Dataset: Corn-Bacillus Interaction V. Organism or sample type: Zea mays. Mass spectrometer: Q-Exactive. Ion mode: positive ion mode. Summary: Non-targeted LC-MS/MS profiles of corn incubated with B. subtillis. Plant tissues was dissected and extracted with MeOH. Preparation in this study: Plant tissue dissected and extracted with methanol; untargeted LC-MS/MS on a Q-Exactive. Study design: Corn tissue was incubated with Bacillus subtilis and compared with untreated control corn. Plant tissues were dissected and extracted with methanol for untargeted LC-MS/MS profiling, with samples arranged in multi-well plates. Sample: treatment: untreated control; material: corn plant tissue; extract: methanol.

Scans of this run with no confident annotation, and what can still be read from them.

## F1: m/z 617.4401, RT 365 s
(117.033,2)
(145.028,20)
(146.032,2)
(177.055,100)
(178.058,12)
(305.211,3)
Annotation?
Tentatively COc1cc(C=CC(=O)OCC2COC(=O)CCCCCCCCCCCCCCCCCCCCCCCO2)ccc1O or a related isomer (C37H60O7, [M+H]+). Confidence 0.51.
Assigned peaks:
m/z 145.028 C9H5O2+
m/z 177.055 C10H9O3+
Candidates, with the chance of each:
COc1cc(C=CC(=O)OCC2COC(=O)CCCCCCCCCCCCCCCCCCCCCCCO2)ccc1O as [M+H]+: 0.32
COc1cc(C=CC(=O)OCCCCCCCCCCCCCCCCCCCCCCCC(=O)OCC(O)CO)ccc1O as [M+H-H2O]+: 0.09
other: 0.59

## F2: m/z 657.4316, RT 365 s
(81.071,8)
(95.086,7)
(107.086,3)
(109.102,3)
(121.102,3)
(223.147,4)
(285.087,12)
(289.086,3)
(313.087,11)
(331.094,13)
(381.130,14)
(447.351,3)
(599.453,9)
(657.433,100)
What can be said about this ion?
Ion C37H62NaO8+, likely [M+Na]+ of C37H62O8; structure open. Another ion of the same compound would help confirm this. Confidence 0.86.
Assigned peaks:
m/z 81.071 C6H9+
m/z 95.086 C7H11+
m/z 107.086 C8H11+
m/z 109.102 C8H13+
m/z 121.102 C9H13+
m/z 657.433 C37H62NaO8+ (precursor)

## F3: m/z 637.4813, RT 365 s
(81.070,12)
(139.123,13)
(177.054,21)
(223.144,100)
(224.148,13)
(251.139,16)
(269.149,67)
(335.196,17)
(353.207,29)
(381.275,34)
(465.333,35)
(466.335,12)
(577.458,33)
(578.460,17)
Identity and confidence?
Precursor loses C2H4O2 to 577.458. Fragments with one fitting formula: 139.123 C8H15N2+, 81.070 C6H9+.

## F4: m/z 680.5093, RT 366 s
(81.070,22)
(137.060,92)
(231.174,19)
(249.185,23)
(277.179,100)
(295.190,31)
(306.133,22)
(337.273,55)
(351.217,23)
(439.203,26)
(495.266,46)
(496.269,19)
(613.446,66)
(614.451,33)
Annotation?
Ion formula probably C39H70NO8+. Confidence 0.73.
Assigned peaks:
m/z 81.070 C6H9+
m/z 137.060 C8H9O2+
m/z 231.174 C16H23O+
m/z 249.185 C16H25O2+
m/z 277.179 C17H25O3+
m/z 295.190 C17H27O4+
m/z 306.133 C16H20NO5+
m/z 337.273 C21H37O3+
m/z 351.217 C20H31O5+
m/z 613.446 C38H61O6+ (CH9NO2 lost)

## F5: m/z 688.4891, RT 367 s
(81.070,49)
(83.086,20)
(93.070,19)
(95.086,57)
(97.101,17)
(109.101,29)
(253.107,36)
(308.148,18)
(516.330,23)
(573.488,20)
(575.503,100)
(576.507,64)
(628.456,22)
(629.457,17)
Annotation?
Ion formula probably C37H71NO8P+. A better scan would help confirm this. Confidence 0.85.
Assigned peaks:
m/z 81.070 C6H9+
m/z 83.086 C6H11+
m/z 93.070 C7H9+
m/z 95.086 C7H11+
m/z 97.101 C7H13+
m/z 109.101 C8H13+
m/z 253.107 C13H17O5+
m/z 308.148 C16H22NO5+
m/z 629.457 C35H66O7P+ (C2H5NO lost)

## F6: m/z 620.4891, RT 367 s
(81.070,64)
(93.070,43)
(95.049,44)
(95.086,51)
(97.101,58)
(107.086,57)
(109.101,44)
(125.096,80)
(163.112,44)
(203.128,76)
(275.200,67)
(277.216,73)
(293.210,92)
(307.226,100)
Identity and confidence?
Candidate ion formulas, none certain: C37H66NO6+, score 0.59. If right, neutral C37H62O6, [M+NH4]+. If C37H66NO6+: peaks explained: 307.226 C19H31O3+, 293.210 C18H29O3+, 277.216 C18H29O2+, 275.200 C18H27O2+, 203.128 C10H19O4+, 163.112 C11H15O+, 125.096 C8H13O+, 109.101 C8H13+, 107.086 C8H11+, 97.101 C7H13+, 95.086 C7H11+, 95.049 C6H7O+, 93.070 C7H9+, 81.070 C6H9+.

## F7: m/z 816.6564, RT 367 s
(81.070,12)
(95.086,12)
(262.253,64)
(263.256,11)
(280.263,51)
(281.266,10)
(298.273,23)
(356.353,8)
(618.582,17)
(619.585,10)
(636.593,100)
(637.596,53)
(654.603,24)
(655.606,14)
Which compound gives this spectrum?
Ion C46H90NO10+, likely [M+H]+ of C46H89NO10; structure open. Confidence 0.85.
Assigned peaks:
m/z 81.070 C6H9+
m/z 95.086 C7H11+
m/z 262.253 C18H32N+
m/z 280.263 C18H34NO+
m/z 298.273 C18H36NO2+
m/z 356.353 C22H46NO2+
m/z 618.582 C40H76NO3+
m/z 619.585 C44H75O+
m/z 636.593 C40H78NO4+
m/z 637.596 C44H77O2+
m/z 654.603 C40H80NO5+
m/z 655.606 C44H79O3+

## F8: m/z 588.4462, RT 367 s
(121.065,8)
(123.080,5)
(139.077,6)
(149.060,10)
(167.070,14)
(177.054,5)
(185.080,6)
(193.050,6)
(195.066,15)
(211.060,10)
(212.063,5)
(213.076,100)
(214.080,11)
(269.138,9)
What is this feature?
Ion C32H62NO8+, likely [M+NH4]+ of C32H58O8; structure open. Confidence 0.85.
Assigned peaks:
m/z 121.065 C8H9O+
m/z 123.080 C8H11O+
m/z 149.060 C9H9O2+
m/z 167.070 C9H11O3+
m/z 177.054 C10H9O3+
m/z 185.080 C9H13O4+
m/z 193.050 C10H9O4+
m/z 195.066 C10H11O4+
m/z 211.060 C10H11O5+
m/z 213.076 C10H13O5+
m/z 269.138 C14H21O5+
Candidates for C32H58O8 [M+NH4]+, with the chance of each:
tris(2-ethylhexyl) 2-acetyloxypropane-1,2,3-tricarboxylate, CCCCC(CC)COC(=O)CC(CC(=O)OCC(CC)CCCC)(OC(C)=O)C(=O)OCC(CC)CCCC: 0.27
other: 0.73

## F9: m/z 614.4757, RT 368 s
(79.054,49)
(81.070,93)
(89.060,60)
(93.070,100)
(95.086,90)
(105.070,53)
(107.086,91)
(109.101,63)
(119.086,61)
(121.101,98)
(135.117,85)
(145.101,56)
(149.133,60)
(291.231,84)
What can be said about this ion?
Fragments with one fitting formula: 149.133 C11H17+, 145.101 C11H13+, 135.117 C10H15+, 121.101 C9H13+, 119.086 C9H11+, 109.101 C8H13+, 107.086 C8H11+, 105.070 C8H9+, 95.086 C7H11+, 93.070 C7H9+, 89.060 C4H9O2+, 81.070 C6H9+, 79.054 C6H7+. Candidate ion formulas, none certain: C38H64NO5+, score 0.31.

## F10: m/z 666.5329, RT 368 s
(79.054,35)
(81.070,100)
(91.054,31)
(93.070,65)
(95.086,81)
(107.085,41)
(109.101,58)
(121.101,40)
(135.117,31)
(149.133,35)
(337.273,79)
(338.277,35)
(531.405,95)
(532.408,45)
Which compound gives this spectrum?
Ion formula probably C39H72NO7+. Confidence 0.56.
Assigned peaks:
m/z 79.054 C6H7+
m/z 81.070 C6H9+
m/z 91.054 C7H7+
m/z 93.070 C7H9+
m/z 95.086 C7H11+
m/z 107.085 C8H11+
m/z 109.101 C8H13+
m/z 121.101 C9H13+
m/z 135.117 C10H15+
m/z 149.133 C11H17+
m/z 337.273 C21H37O3+

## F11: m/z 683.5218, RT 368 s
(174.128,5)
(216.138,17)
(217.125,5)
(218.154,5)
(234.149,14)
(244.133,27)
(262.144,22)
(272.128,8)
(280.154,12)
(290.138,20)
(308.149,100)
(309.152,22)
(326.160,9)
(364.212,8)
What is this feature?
Ion formula probably C38H71N2O8+. Confidence 0.58.
Assigned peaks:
m/z 174.128 C12H16N+
m/z 216.138 C14H18NO+
m/z 218.154 C14H20NO+
m/z 234.149 C14H20NO2+
m/z 244.133 C15H18NO2+
m/z 262.144 C15H20NO3+
m/z 272.128 C16H18NO3+
m/z 280.154 C15H22NO4+
m/z 290.138 C16H20NO4+
m/z 308.149 C16H22NO5+
m/z 326.160 C16H24NO6+
m/z 364.212 C20H30NO5+

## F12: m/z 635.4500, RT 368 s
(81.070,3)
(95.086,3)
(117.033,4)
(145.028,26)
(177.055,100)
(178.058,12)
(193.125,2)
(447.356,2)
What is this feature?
Tentatively COc1cc(C=CC(=O)OCCCCCCCCCCCCCCCCCCCCCCCC(=O)OCC(O)CO)ccc1O or a related isomer (C37H62O8, [M+H]+). Class: Cinnamic acids and derivatives. Confidence 0.52.
Assigned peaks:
m/z 145.028 C9H5O2+
m/z 177.055 C10H9O3+
Candidates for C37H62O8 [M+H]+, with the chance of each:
COc1cc(C=CC(=O)OCCCCCCCCCCCCCCCCCCCCCCCC(=O)OCC(O)CO)ccc1O: 0.24
COc1cc(C=CC(=O)OCC(O)COC(=O)CCCCCCCCCCCCCCCCCCCCCCCO)ccc1O (in silico): 0.03
other: 0.73

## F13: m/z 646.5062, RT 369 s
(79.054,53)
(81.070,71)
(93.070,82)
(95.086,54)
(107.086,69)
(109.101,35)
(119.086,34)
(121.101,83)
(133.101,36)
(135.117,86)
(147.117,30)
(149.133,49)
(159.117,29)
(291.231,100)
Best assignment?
Fragments with one fitting formula: 159.117 C12H15+, 149.133 C11H17+, 147.117 C11H15+, 135.117 C10H15+, 133.101 C10H13+, 121.101 C9H13+, 119.086 C9H11+, 109.101 C8H13+, 107.086 C8H11+, 95.086 C7H11+, 93.070 C7H9+, 81.070 C6H9+, 79.054 C6H7+. Candidate ion formulas, none certain: C39H68NO6+, score 0.34.

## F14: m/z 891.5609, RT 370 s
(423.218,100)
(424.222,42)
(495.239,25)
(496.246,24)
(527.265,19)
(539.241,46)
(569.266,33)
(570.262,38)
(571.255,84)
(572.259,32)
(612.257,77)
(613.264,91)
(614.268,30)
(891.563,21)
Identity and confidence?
Unassigned.

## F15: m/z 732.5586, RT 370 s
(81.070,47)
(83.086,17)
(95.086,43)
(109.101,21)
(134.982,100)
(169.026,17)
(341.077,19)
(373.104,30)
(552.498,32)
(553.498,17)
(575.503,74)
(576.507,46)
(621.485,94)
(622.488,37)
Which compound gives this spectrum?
Ion formula probably C40H79NO8P+. A better scan would help confirm this. Confidence 0.60.
Assigned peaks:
m/z 81.070 C6H9+
m/z 83.086 C6H11+
m/z 95.086 C7H11+
m/z 109.101 C8H13+
m/z 169.026 C4H10O5P+
m/z 552.498 C34H66NO4+
m/z 553.498 C38H65O2+
m/z 575.503 C37H67O4+
m/z 576.507 C33H71NO4P+
m/z 621.485 C34H70O7P+
